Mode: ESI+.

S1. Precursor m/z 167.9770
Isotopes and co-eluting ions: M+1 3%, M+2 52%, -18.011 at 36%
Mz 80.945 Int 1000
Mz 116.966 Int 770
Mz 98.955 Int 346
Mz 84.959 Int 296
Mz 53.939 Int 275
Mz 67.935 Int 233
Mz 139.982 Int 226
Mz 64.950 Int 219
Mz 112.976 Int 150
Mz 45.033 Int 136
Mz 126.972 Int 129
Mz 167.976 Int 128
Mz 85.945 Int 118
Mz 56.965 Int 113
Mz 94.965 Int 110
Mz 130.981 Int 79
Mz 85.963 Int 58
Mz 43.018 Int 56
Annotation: Likely inorganic or metal-containing ion. Estimated probability 0.80. Elutes at 6.6 min. CE 35.

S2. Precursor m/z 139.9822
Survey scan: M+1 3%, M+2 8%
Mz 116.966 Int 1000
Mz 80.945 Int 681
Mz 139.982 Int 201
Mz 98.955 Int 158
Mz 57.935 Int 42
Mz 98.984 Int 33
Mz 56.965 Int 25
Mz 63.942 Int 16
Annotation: Likely inorganic or metal-containing ion. Estimated probability 0.80. Elutes at 6.6 min. CE 35.

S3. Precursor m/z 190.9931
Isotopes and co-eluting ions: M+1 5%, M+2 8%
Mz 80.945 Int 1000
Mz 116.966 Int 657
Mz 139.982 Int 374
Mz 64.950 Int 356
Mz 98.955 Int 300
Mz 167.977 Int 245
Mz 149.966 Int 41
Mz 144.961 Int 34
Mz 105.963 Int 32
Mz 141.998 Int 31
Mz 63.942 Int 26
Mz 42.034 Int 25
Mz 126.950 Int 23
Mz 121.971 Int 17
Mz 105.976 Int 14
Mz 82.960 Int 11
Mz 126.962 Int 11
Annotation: Likely inorganic or metal-containing ion. Estimated probability 0.80. Elutes at 6.6 min. CE 35.

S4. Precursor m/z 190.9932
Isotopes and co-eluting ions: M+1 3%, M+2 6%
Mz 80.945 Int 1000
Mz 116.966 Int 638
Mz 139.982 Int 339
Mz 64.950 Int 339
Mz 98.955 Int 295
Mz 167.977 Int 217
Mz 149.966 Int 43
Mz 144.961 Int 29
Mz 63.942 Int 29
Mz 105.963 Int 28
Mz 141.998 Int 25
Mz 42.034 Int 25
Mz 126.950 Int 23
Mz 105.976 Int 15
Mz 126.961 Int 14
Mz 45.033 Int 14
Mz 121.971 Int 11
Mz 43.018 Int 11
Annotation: Likely inorganic or metal-containing ion. Estimated probability 0.80. Elutes at 6.5 min. CE 35.

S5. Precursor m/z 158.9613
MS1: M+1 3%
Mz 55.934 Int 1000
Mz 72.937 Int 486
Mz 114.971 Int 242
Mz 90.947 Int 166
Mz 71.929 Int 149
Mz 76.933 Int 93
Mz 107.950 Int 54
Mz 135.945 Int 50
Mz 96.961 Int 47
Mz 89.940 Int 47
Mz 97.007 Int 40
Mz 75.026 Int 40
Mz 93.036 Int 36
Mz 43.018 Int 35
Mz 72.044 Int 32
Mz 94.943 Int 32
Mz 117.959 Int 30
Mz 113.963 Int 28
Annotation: Likely inorganic or metal-containing ion. Estimated probability 0.80. Elutes at 6.5 min. CE 35.

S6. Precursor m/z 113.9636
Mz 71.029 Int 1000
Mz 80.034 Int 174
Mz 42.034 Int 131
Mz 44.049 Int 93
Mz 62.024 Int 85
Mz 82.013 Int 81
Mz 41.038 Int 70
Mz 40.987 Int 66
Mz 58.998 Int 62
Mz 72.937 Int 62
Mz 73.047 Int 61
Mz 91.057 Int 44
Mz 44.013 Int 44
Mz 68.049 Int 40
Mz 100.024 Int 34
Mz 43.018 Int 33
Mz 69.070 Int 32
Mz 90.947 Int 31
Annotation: No annotation. Elutes at 6.6 min. CE 35.

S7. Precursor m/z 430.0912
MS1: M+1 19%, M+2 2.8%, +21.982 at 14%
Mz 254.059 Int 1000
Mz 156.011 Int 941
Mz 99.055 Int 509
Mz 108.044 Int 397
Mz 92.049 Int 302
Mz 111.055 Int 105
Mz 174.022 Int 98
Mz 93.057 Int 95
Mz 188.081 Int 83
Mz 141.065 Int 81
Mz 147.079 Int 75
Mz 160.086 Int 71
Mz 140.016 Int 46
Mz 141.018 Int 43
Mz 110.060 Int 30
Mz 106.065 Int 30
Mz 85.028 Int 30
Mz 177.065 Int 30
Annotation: Likely Cc1cc(N(C2OC(C(=O)O)C(O)C(O)C2O)S(=O)(=O)c2ccc(N)cc2)no1 (C16H19N3O9S, [M+H]+). Likely class: Organooxygen compounds. Estimated probability 0.72. Elutes at 6.5 min. CE 35.
Assigned peaks: 92.049: C6H6N+ from *c1ccc(N)cc1; 99.055: C4H7N2O+; 108.044: C6H6NO+; 111.055: C5H7N2O+; 140.016: C6H6NOS+; 141.018: C6H5O4+; 141.065: C6H9N2O2+; 156.011: C6H6NO2S+ from *S(=O)(=O)c1ccc(N)cc1; 160.086: C9H10N3+; 174.022: C6H8NO3S+; 188.081: C10H10N3O+; 254.059: C10H12N3O3S+ from *N(c1cc(C)on1)S(=O)(=O)c1ccc(N)cc1
Candidates for C16H19N3O9S [M+H]+, with the chance of each: Cc1cc(N(C2OC(C(=O)O)C(O)C(O)C2O)S(=O)(=O)c2ccc(N)cc2)no1, p=72%; Cc1cc(N(C(=O)C2OC(O)C(O)C(O)C2O)S(=O)(=O)c2ccc(N)cc2)no1, p=4%; other, p=24%

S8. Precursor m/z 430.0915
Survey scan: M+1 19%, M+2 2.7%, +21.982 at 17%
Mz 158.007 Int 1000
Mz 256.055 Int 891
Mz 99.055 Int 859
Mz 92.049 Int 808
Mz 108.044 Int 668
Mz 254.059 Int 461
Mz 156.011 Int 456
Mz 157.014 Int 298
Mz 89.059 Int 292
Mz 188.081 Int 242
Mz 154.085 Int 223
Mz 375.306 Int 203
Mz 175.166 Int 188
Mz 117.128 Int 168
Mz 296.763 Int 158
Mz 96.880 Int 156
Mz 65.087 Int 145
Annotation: Ion formula probably C16H20N3O9S+. Estimated probability 0.76. Elutes at 6.6 min. CE 35.
Assigned peaks: 89.059: C4H9O2+; 92.049: C6H6N+; 99.055: C4H7N2O+; 108.044: C6H6NO+; 156.011: C6H6NO2S+; 188.081: C10H10N3O+; 254.059: C10H12N3O3S+ loss of C6H8O6; 256.055: C9H10N3O6+ loss of C7H10O3S

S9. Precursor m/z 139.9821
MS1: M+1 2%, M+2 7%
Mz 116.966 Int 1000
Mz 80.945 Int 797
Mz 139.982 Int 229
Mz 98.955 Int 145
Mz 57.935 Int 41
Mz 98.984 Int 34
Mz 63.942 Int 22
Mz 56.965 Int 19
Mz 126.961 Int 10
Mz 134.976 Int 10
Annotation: Likely inorganic or metal-containing ion. Estimated probability 0.80. Elutes at 6.5 min. CE 35.

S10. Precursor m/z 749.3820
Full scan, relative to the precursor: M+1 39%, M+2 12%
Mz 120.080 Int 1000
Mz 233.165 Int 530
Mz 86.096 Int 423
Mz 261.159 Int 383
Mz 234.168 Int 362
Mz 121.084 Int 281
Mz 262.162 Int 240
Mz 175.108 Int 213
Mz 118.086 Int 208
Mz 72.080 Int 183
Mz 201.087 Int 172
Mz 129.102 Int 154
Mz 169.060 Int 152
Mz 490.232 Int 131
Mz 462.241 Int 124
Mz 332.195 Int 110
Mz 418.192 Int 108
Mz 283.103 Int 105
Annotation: Ion C34H53N8O11+, likely [M+H]+ of C34H52N8O11; structure open. Likely class: Polypeptides. Estimated probability 0.86. Elutes at 6.5 min. CE 35.
Assigned peaks: 72.080: C4H10N+; 86.096: C5H12N+; 118.086: C5H12NO2+; 120.080: C8H10N+; 129.102: C6H13N2O+; 169.060: C7H9N2O3+; 175.108: C7H15N2O3+; 201.087: C8H13N2O4+; 233.165: C14H21N2O+; 261.159: C15H21N2O2+; 262.162: C8H20N7O3+; 332.195: C18H26N3O3+; 418.192: C16H28N5O8+
Candidates for C34H52N8O11 [M+H]+, with the chance of each: CC(C)CC(NC(=O)C(N)Cc1ccccc1)C(=O)NC(C)C(=O)NC(CCC(=O)O)C(=O)NCC(=O)NCC(=O)NCC(=O)NC(C(=O)O)C(C)C (in silico), p=11%; other, p=89%

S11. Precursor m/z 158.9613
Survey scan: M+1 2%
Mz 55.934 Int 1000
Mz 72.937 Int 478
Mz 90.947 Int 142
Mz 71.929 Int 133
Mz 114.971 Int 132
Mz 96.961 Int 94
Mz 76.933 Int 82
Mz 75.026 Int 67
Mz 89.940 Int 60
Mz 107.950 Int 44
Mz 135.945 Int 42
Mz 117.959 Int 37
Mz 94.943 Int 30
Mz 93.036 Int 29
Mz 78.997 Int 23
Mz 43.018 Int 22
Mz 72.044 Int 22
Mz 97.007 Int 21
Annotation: Likely inorganic or metal-containing ion. Estimated probability 0.80. Elutes at 6.5 min. CE 35.

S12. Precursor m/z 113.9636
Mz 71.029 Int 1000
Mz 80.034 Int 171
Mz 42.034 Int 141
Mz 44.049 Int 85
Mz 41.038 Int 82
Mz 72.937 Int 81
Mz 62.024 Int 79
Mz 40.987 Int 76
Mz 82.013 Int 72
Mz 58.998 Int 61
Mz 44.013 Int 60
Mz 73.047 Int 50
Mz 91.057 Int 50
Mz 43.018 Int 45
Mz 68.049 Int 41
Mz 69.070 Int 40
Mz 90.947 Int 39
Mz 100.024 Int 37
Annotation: Unassigned. Elutes at 6.5 min. CE 35.

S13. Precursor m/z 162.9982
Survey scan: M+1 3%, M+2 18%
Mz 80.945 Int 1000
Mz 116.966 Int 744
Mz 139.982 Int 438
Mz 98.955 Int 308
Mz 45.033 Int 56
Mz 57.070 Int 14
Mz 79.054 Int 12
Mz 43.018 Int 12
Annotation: Likely inorganic or metal-containing ion. Estimated probability 0.80. Elutes at 6.5 min. CE 35.

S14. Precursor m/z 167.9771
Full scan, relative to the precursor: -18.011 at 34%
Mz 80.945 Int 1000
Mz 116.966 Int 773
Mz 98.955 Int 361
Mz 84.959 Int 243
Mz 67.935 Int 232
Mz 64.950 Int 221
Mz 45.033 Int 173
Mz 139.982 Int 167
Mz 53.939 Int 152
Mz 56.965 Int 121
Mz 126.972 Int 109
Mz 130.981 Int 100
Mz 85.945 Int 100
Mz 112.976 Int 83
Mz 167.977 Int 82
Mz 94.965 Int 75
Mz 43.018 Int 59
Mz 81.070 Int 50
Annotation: Likely inorganic or metal-containing ion. Estimated probability 0.80. Elutes at 6.5 min. CE 35.

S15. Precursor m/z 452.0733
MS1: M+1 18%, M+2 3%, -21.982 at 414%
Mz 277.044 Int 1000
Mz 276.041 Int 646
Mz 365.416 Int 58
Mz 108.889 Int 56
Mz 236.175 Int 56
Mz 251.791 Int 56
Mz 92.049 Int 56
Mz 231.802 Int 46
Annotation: Ion formula probably C16H19N3NaO9S+. Another ion of the same compound would help confirm this. Estimated probability 0.75. Elutes at 6.6 min. CE 35.
Assigned peaks: 92.049: C6H6N+; 276.041: C10H11N3NaO3S+ loss of C6H8O6; 277.044: C12H9N2O6+ loss of C4H10NNaO3S

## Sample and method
Sample origin: Homo sapiens
Instrument: Thermo Orbitrap Fusion Lumos Tribrid
Material: bone marrow serum
Treatment: CD19 CAR T cell therapy
Clinical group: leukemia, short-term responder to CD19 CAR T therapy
Time: day 28 after CAR T infusion
Method: reversed-phase positive
Sample: outcome: Short term responders
Study: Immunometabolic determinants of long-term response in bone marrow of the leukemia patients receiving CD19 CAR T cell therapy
